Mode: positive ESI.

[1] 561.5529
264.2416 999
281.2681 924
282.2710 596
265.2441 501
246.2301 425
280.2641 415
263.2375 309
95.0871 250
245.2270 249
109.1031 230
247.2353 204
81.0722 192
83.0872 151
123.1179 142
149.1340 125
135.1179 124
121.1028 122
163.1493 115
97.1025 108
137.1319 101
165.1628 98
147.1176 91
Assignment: Low-mass fragments fit 163.1493 C12H19+, 149.1340 C11H17+, 147.1176 C11H15+, 135.1179 C10H15+, 123.1179 C9H15+, 121.1028 C9H13+, 97.1025 C7H13+, 95.0871 C7H11+, 83.0872 C6H11+. RT 8.4 min.

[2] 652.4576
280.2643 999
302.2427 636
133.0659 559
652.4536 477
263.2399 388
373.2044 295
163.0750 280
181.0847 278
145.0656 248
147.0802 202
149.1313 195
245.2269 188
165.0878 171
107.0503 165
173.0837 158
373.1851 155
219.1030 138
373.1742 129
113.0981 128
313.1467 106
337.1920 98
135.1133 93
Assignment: No annotation. RT 8.4 min.

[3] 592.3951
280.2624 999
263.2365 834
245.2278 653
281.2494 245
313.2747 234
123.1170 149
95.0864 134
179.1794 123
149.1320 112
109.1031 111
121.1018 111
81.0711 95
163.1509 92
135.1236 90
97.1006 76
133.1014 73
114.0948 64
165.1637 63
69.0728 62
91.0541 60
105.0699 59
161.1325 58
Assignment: Low-mass fragments fit 133.1014 C10H13+, 121.1018 C9H13+, 97.1006 C7H13+, 95.0864 C7H11+, 81.0711 C6H9+. RT 8.4 min.

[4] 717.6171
299.2372 999 C21H31O+
663.5740 803 C40H75N2O5+ (C4H6 lost)
717.6099 745 C44H81N2O5+ precursor
438.8637 728
681.5920 666 C44H77N2O3+ (2 H2O lost)
326.2896 628
384.3267 590 C26H42NO+
401.3448 418 C27H45O2+
382.3120 385 C26H40NO+
665.6089 359
663.5989 358
578.4800 279 C35H64NO5+ (C9H17N lost)
681.5630 272
399.3400 232 C26H43N2O+
439.3625 194
699.6274 184
323.1260 167
122.0939 154
664.4929 120
664.6058 120
663.5393 119
133.0868 107
Assignment: Best ion formula, uncertain: C44H81N2O5+. This scan alone may not settle the call. (p = 0.71). RT 8.4 min.

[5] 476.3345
315.2339 999 C21H31O2+ (C7H15NO3 lost)
333.2424 412 C21H33O3+ (C7H13NO2 lost)
149.1321 168 C11H17+
441.3398 148
459.3127 148 C28H43O5+ (NH3 lost)
191.1057 91 C12H15O2+
219.2104 83 C16H27+
69.0715 73 C5H9+
125.1362 72
245.1574 68
121.1023 67 C9H13+
147.1202 64
199.1524 54
145.1003 46 C11H13+
231.1378 44 C15H19O2+
81.0702 42 C6H9+
93.0690 39
83.0875 38
459.3384 34
139.0775 34
227.1438 34
131.0870 31
Assignment: Tentatively Chaxine B, CC(C)C(C)C=CC(C)C1CCC2C(=CC(=O)OC3(C)CCC(O)CC3=O)C(=O)CCC21C or a related isomer (C28H42O5, [M+NH4]+). (p = 0.51). RT 8.4 min.
Possible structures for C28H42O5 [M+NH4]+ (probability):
Chaxine B, CC(C)C(C)C=CC(C)C1CCC2C(=CC(=O)OC3(C)CCC(O)CC3=O)C(=O)CCC21C (0.41)
CC(C)C(C)C=CC(C)C1CCC2C(=CC(=O)OC3CCC(C)(O)C(=O)C3)C(=O)CCC21C (0.06)
none of these (0.53)

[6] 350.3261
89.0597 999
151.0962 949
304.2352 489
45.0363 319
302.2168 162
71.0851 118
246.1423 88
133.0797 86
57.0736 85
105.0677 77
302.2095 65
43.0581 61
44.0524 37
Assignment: Low-mass fragments fit 89.0597 C4H9O2+, 71.0851 C5H11+. Commonly read as 89.0597 (polyethylene glycol unit), though other structures fit. RT 8.4 min.

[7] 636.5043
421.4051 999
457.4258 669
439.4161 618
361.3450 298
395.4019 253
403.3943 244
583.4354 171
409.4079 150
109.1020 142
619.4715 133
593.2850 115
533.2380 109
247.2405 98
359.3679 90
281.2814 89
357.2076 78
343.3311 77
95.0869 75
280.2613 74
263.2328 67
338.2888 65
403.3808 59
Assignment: C34H70NO9+; most likely C34H66O9 as [M+NH4]+. No structure assigned. RT 8.4 min.

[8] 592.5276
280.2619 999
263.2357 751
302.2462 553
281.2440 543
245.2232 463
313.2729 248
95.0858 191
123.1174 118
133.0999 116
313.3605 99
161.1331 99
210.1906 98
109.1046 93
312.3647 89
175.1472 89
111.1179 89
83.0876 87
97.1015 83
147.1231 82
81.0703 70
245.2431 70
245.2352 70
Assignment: Low-mass fragments fit 161.1331 C12H17+, 147.1231 C5H15N4O+, 123.1174 C9H15+, 111.1179 C8H15+, 97.1015 C7H13+, 95.0858 C7H11+, 81.0703 C6H9+. RT 8.5 min.

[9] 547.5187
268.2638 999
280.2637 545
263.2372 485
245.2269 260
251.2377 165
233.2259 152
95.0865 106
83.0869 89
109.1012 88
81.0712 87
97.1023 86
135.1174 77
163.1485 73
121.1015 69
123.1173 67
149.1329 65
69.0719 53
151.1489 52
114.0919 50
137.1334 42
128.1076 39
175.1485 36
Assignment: Low-mass fragments fit 163.1485 C12H19+, 151.1489 C11H19+, 149.1329 C11H17+, 135.1174 C10H15+, 123.1173 C9H15+, 121.1015 C9H13+, 97.1023 C7H13+, 95.0865 C7H11+, 83.0869 C6H11+, 81.0712 C6H9+. Candidate ion formulas, none certain: C35H67N2O2+ 0.49. RT 8.5 min.

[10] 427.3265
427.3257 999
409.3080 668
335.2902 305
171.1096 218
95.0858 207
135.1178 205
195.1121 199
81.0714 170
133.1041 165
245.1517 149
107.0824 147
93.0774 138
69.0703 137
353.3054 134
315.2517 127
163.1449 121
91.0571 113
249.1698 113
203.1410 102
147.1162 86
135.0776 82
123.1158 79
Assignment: Low-mass fragments fit 135.1178 C10H15+, 95.0858 C7H11+, 81.0714 C6H9+, 69.0703 C5H9+. RT 8.5 min.

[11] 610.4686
575.4344 999 C35H59O6+ (H2O + NH3 lost)
280.2687 489
263.2372 333 C18H31O+
251.1962 252
133.0659 213 C9H9O+
105.0675 143
355.0713 138
147.0786 113
203.1823 95
95.0860 84 C7H11+
109.1057 83
121.1023 73 C9H13+
189.1644 73 C14H21+
325.2355 72 C19H33O4+
181.0830 71
135.1168 69 C10H15+
430.3349 55
377.3283 52 C21H45O5+
165.1676 51
163.1462 51
147.1128 48
69.0730 44
Assignment: Best ion formula, uncertain: C35H64NO7+. (p = 0.58). RT 8.5 min.
Possible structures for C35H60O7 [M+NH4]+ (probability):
CCCCCCCCCCCCC(O)C1CCC(C(O)CCCCC(=O)CC2CCCC(CC3=CC(C)OC3=O)O2)O1 (0.20)
CCCCCCCCCCCCC(O)C1CCC(C(O)CCCCCC(=O)CC2CCC(CC3=CC(C)OC3=O)O2)O1 (0.15)
CCCCCCCCC(O)C1CCC(C2CCC(C(O)CCCCC(=O)CCCCCCCC3=CC(C)OC3=O)O2)O1 (0.09)
CCCCCCCCCCCCC(O)C1CCC(C(O)CCCCCC(=O)C=CCCC(O)CC2=CC(C)OC2=O)O1 (0.05)
none of these (0.51)

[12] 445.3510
427.3380 999
409.3288 806 C25H45O4+ (2 H2O lost)
353.3069 410 C22H41O3+ (C3H8O3 lost)
335.2946 209 C22H39O2+ (C3H10O4 lost)
121.1009 198 C9H13+
191.1796 184 C14H23+
427.3780 147
95.0854 134 C7H11+
109.1037 124
317.2890 118
149.1331 116 C11H17+
81.0696 111 C6H9+
93.0700 110 C7H9+
71.0879 100
69.0732 91
135.1151 83
97.1017 80 C7H13+
335.3100 78
177.1655 76 C13H21+
299.2744 74 C22H35+ (C3H14O6 lost)
123.1154 74
312.2534 67
Assignment: Composition C25H49O6+; not identified further. (p = 0.99). RT 8.5 min.

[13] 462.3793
427.3397 999 C25H47O5+ (H2O + NH3 lost)
409.3321 597 C25H45O4+ (2 H2O + NH3 lost)
353.3054 207 C22H41O3+ (C3H11NO3 lost)
335.2950 114 C22H39O2+ (C3H13NO4 lost)
95.0861 61 C7H11+
109.1014 53 C8H13+
318.2522 51
81.0724 45
317.2812 44
83.0857 39
121.1020 39
299.2650 38
149.1325 35
135.1162 31
289.2861 30
241.2174 29
97.1034 27
93.0703 25
317.2475 23
371.3097 23
69.0706 22
163.1485 22
Assignment: Likely the lipid MG 22:1;O2 (C25H48O6, [M+NH4]+). (p = 0.74). RT 8.5 min.

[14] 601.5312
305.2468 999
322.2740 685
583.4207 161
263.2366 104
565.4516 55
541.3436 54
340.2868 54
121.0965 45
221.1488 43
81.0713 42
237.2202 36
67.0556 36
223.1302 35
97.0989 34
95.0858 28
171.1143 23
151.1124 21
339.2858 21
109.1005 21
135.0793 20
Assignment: Candidate ion formulas, none certain: C38H69N2O3+ 0.72. Assuming C38H69N2O3+: fragment formulas: 340.2868 C20H38NO3+, 322.2740 C20H36NO2+, 305.2468 C20H33O2+, 263.2366 C18H31O+, 121.0965 C4H13N2O2+, 81.0713 C6H9+. RT 8.5 min.

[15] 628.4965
628.4966 999 C32H70NO10+ precursor
415.2544 308 C18H39O10+
611.4699 245 C32H67O10+ (NH3 lost)
89.0604 207 C4H9O2+
133.0864 197 C6H13O3+
349.2411 169
349.2772 120
177.1123 111 C8H17O4+
302.2391 105
303.2354 68
348.2397 63
221.1379 36 C10H21O5+
45.0380 29
593.4012 26
197.2287 25
265.1661 24 C12H25O6+
280.2641 22 C18H34NO+
349.1837 22
575.4677 21
593.3746 20
327.2035 16 C14H31O8+
109.0990 15
Assignment: Best ion formula, uncertain: C32H70NO10+. This scan alone may not settle the call. (p = 0.73). RT 8.5 min.
Possible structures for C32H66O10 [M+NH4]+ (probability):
CCCCCCCCCCCCCCOCCOCCOCCOCCOCCOCCOCCOCCOCCO (0.30)
CCCCCCCCOCCOCCOCCOCCOCCOCCOCCOCCOCCOCCCCCC (0.03)
none of these (0.67)

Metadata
Source given for the study: unidentified soil organisms
Acquired on: TripleTOF 5600
Sample: material: soil; method: positive mode, TripleTOF 5600
Project: Nitrogen deposition soil samples
MassIVE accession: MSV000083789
